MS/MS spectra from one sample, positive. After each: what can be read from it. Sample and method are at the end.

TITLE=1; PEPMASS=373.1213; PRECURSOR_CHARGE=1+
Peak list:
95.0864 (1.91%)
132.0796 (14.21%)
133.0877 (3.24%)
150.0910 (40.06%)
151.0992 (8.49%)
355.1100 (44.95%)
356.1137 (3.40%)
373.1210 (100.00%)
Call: Likely Hydroxypioglitazone, CC(O)c1ccc(CCOc2ccc(CC3SC(=O)NC3=O)cc2)nc1 (C19H20N2O4S, [M+H]+). Class: Phenol ethers.
Assigned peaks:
  373.1210 = precursor
  355.1100 = C19H19N2O3S+ loss of H2O
  151.0992 = C9H13NO+•
  150.0910 = C9H12NO+ from *CCc1ccc(C(C)O)cn1
  132.0796 = C9H10N+
Candidates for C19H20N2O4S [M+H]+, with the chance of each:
  Hydroxypioglitazone, CC(O)c1ccc(CCOc2ccc(CC3SC(=O)NC3=O)cc2)nc1, p=0.84
  CCc1ccc(C(O)COc2ccc(CC3SC(=O)NC3=O)cc2)nc1, p=0.06
  other, p=0.10

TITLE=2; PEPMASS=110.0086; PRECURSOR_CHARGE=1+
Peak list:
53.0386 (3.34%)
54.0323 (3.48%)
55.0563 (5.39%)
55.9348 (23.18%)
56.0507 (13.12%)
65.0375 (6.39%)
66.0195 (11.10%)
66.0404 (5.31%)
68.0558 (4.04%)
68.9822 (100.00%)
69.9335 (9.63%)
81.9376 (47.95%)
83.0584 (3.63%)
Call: Reads as inorganic or metal-containing ion.

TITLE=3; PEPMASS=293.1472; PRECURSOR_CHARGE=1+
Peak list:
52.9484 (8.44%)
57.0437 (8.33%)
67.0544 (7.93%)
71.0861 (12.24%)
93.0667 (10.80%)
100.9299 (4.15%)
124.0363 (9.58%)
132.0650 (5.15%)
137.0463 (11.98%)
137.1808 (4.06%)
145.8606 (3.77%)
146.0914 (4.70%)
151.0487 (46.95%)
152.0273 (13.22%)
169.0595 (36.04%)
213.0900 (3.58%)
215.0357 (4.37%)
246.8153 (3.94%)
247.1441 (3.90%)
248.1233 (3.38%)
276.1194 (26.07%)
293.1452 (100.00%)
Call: Best ion formula, uncertain: C13H22N2NaO4+. Class: Carboxylic acids and derivatives.
Assigned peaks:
  293.1452 = precursor
  276.1194 = C13H19NNaO4+ loss of NH3
  169.0595 = C7H9N2O3+ loss of C6H13NaO
  137.0463 = C7H7NO2+•
  132.0650 = C5H10NO3+ loss of C8H12NNaO
  124.0363 = C4H7NNaO2+ loss of C9H15NO2
  71.0861 = C5H11+
  67.0544 = C5H7+
  57.0437 = C2H5N2+

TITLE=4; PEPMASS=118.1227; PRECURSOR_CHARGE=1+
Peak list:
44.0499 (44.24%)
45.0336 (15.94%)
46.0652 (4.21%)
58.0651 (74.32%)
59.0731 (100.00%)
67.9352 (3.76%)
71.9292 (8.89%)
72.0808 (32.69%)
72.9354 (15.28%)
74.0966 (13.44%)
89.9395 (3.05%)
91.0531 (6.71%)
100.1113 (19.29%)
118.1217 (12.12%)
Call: Likely N,N-Diethylethanolamine, CCN(CC)CCO (C6H15NO, [M+H]+). Class: Organonitrogen compounds.
Assigned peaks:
  118.1217 = precursor
  100.1113 = C6H14N+ loss of H2O
  74.0966 = C4H12N+ loss of C2H4O
  72.0808 = C4H10N+ loss of C2H6O
  58.0651 = C3H8N+ loss of C3H8O
  46.0652 = C2H8N+ loss of C4H8O
  45.0336 = C2H5O+ loss of C4H11N
  44.0499 = C2H6N+ loss of C4H10O
Candidates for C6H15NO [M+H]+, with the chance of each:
  N,N-Diethylethanolamine, CCN(CC)CCO, p=0.79
  other, p=0.21

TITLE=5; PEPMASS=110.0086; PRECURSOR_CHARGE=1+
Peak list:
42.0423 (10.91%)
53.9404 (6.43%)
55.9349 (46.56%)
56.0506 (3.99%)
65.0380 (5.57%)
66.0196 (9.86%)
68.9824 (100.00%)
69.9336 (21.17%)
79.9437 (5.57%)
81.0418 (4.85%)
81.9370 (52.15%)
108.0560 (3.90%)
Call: Reads as inorganic or metal-containing ion.

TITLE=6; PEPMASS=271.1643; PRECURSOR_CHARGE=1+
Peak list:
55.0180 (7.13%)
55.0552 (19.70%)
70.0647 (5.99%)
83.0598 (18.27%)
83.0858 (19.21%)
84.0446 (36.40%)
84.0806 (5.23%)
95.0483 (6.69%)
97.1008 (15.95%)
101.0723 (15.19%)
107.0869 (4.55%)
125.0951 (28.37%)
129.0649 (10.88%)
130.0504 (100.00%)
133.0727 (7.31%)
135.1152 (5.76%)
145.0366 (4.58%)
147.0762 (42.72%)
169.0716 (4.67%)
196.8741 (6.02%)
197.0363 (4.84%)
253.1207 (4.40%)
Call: A weak lead: FA 8:1 amide of glutamine, C13H22N2O4, [M+H]+.
Assigned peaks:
  147.0762 = C5H11N2O3+ loss of C8H12O
  130.0504 = C5H8NO3+ loss of C8H15NO
  129.0649 = C5H9N2O2+ loss of C8H14O2
  125.0951 = C8H13O+ loss of C5H10N2O3
  97.1008 = C7H13+ loss of C6H10N2O4
  95.0483 = C6H7O+ loss of C7H16N2O3
  84.0806 = C5H10N+ loss of C8H13NO4
  84.0446 = C4H6NO+ loss of C9H17NO3
  83.0858 = C6H11+ loss of C7H12N2O4
  83.0598 = C4H7N2+ loss of C9H16O4
  70.0647 = C4H8N+
  55.0180 = C3H3O+

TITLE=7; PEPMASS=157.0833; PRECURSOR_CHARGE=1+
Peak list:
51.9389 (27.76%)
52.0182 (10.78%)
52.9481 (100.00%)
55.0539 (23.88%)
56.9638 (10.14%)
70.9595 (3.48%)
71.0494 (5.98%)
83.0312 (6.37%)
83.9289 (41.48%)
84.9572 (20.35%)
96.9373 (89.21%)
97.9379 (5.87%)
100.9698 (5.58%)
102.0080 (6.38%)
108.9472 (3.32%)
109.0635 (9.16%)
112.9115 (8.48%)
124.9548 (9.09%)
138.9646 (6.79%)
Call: Reads as inorganic or metal-containing ion.

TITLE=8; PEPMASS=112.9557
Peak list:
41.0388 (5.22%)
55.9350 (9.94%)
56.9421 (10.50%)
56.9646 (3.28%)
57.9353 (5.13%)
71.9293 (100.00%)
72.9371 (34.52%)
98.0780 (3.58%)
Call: Reads as inorganic or metal-containing ion.

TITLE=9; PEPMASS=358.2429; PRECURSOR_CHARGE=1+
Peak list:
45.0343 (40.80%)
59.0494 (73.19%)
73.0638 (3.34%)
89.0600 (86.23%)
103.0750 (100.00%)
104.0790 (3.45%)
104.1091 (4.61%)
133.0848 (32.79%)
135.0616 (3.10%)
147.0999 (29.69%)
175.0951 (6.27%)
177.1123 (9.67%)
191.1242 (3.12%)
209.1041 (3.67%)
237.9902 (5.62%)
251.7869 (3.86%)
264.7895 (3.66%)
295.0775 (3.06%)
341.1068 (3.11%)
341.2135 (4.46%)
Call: Likely COCCOCCOCCOCCOCCOCCOCCO (C15H32O8, [M+NH4]+). Class: Organooxygen compounds.
Assigned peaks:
  177.1123 = C8H17O4+ loss of C7H19NO4
  175.0951 = C8H15O4+ loss of C7H21NO4
  133.0848 = C6H13O3+
  103.0750 = C5H11O2+ from *CCOCCOC
  89.0600 = C4H9O2+
  59.0494 = C3H7O+
  45.0343 = C2H5O+
Candidates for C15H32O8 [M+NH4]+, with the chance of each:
  COCCOCCOCCOCCOCCOCCOCCO, p=0.76
  other, p=0.24

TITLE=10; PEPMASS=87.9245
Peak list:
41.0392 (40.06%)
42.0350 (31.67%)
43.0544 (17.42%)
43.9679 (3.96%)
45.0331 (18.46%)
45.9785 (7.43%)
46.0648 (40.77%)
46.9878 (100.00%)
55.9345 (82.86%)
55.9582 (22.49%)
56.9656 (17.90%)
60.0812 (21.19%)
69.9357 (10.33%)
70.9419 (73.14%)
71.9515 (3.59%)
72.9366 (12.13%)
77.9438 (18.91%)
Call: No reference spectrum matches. No confident formula.

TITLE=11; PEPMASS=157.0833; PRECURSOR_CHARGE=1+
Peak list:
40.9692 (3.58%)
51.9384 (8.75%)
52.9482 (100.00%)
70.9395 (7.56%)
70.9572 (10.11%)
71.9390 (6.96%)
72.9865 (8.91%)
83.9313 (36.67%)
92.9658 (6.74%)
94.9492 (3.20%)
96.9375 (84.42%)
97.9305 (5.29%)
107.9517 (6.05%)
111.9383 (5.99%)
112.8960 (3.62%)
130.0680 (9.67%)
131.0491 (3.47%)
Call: Reads as inorganic or metal-containing ion.

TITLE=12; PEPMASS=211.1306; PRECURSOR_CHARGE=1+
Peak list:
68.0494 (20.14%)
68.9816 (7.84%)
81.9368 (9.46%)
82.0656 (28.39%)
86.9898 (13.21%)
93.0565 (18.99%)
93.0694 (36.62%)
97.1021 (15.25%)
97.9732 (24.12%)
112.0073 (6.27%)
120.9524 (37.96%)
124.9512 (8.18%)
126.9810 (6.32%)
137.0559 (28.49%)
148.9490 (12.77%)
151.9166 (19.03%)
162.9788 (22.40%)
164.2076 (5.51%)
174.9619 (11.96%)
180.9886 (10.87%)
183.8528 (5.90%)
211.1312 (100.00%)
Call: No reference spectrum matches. No confident formula. Fragments with one fitting formula: 93.0694 C7H9+.

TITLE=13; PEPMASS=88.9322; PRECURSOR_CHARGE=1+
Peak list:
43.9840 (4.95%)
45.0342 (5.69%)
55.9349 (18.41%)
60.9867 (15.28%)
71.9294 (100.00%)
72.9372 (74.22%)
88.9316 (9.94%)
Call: Reads as inorganic or metal-containing ion.

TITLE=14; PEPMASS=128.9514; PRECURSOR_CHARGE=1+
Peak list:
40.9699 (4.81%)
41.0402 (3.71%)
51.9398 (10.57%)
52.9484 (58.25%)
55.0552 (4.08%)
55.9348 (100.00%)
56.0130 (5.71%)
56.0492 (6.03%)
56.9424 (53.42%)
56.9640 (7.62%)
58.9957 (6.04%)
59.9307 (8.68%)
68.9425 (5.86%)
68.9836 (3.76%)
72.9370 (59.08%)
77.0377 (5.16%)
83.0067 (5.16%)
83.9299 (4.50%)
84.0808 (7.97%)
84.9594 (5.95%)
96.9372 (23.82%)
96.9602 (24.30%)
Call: Reads as inorganic or metal-containing ion.

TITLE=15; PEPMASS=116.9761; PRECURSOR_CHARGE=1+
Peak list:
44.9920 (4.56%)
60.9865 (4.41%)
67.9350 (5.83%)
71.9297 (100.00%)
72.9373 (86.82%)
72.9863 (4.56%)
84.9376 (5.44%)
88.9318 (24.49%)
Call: Reads as inorganic or metal-containing ion.

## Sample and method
Organism or sample type: Homo sapiens
MS platform: 6545 Q-TOF LC/MS
Dataset: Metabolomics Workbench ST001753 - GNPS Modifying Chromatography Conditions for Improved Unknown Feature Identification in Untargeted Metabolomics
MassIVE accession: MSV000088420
